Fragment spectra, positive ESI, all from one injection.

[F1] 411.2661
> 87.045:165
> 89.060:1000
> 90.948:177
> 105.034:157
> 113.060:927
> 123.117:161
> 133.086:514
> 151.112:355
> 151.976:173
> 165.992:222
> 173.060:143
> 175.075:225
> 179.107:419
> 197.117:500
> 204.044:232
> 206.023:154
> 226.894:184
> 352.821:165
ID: Small ions: 133.086 C6H13O3+, 123.117 C9H15+, 113.060 C6H9O2+, 89.060 C4H9O2+, 87.045 C4H7O2+. Commonly read as 133.086 (polyethylene glycol unit), 89.060 (polyethylene glycol unit), though other structures fit. RT = 9.5 min

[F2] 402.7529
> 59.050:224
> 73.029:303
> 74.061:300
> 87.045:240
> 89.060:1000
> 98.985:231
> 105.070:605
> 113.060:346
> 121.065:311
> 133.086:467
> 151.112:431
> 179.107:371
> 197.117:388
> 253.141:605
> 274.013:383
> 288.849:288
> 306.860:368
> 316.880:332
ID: Small ions: 121.065 C8H9O+, 113.060 C6H9O2+, 105.070 C8H9+, 89.060 C4H9O2+, 87.045 C4H7O2+, 74.061 C3H8NO+, 73.029 C3H5O2+, 59.050 C3H7O+. Commonly read as 89.060 (polyethylene glycol unit), though other structures fit. RT = 9.5 min

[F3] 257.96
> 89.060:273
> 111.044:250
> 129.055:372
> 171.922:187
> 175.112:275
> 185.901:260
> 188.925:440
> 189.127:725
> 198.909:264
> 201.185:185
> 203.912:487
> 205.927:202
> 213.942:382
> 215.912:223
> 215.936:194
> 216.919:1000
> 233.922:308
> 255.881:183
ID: No confident match or formula. RT = 9.5 min

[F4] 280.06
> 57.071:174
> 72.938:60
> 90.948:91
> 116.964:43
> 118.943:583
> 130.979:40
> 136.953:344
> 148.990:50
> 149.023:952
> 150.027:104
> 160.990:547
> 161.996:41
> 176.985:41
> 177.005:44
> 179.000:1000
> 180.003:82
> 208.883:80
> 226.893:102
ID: Likely metal adduct ion. RT = 9.5 min

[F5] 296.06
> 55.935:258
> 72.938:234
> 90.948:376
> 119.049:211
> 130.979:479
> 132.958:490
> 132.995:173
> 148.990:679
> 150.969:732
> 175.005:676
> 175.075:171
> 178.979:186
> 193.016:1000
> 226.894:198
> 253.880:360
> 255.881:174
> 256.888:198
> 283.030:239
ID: Likely iron adduct ion: FeC15H16N2O+. RT = 9.5 min

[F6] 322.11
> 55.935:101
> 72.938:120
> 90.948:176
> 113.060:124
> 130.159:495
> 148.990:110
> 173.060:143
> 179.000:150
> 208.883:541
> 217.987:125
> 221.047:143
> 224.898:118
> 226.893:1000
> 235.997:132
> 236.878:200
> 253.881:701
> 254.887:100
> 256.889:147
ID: Small ions: 113.060 C6H9O2+. RT = 9.5 min

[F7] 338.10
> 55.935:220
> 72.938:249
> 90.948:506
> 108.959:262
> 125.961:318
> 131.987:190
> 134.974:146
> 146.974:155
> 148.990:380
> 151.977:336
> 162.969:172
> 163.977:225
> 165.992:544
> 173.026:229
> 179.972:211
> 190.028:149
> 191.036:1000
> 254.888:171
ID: Likely iron adduct ion: FeC10H24N3O6+. RT = 9.5 min

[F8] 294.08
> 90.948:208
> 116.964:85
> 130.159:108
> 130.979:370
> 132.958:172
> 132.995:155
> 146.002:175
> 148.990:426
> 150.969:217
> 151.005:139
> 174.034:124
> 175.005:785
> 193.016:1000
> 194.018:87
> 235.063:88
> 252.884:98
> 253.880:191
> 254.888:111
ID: Likely iron adduct ion: FeC14H19N2Na+. RT = 9.5 min

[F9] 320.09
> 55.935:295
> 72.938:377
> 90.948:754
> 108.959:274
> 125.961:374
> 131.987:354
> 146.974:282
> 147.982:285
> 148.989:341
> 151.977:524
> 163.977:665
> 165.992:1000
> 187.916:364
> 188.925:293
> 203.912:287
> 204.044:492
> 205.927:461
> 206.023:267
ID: Likely metal adduct ion. RT = 9.5 min

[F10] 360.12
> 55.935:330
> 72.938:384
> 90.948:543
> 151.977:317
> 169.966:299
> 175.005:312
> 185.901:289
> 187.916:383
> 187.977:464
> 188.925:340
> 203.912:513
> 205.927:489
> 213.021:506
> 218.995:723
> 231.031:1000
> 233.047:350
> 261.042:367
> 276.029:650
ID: No confident match or formula. RT = 9.5 min

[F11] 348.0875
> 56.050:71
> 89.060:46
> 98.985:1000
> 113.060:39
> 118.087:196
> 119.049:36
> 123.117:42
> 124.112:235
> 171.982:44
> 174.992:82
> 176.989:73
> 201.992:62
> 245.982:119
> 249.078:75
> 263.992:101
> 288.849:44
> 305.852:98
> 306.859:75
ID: Small ions: 124.112 C8H14N+, 118.087 C5H12NO2+. RT = 9.5 min

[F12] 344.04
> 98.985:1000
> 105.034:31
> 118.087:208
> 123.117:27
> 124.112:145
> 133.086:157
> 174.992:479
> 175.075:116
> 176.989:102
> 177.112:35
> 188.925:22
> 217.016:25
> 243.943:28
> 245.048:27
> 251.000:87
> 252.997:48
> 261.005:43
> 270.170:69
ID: Small ions: 124.112 C8H14N+, 118.087 C5H12NO2+. RT = 9.6 min

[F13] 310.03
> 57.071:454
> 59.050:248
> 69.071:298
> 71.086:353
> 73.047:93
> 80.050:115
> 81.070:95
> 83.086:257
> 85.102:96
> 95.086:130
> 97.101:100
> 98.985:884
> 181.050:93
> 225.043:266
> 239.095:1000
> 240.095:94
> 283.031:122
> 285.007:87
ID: Small ions: 97.101 C7H13+, 95.086 C7H11+, 85.102 C6H13+, 83.086 C6H11+, 81.070 C6H9+, 80.050 C5H6N+, 71.086 C5H11+, 69.071 C5H9+, 59.050 C3H7O+, 57.071 C4H9+. RT = 9.6 min

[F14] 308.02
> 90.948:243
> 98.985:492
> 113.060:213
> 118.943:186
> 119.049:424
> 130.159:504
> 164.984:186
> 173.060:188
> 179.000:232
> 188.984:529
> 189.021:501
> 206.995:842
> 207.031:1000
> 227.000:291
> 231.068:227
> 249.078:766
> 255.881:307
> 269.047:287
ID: Unassigned. RT = 9.6 min

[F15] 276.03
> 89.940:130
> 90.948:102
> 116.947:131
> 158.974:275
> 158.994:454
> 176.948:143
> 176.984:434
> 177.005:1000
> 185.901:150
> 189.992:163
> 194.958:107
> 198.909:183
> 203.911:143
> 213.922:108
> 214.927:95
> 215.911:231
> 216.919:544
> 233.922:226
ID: Likely inorganic or metal-containing ion. RT = 9.6 min

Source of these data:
Species: Theonella swinhoei
Instrument: Q Exactive
Preparation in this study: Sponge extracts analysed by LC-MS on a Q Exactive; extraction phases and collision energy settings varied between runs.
Title: Theonella swinhoei (white chemotype)
Accession: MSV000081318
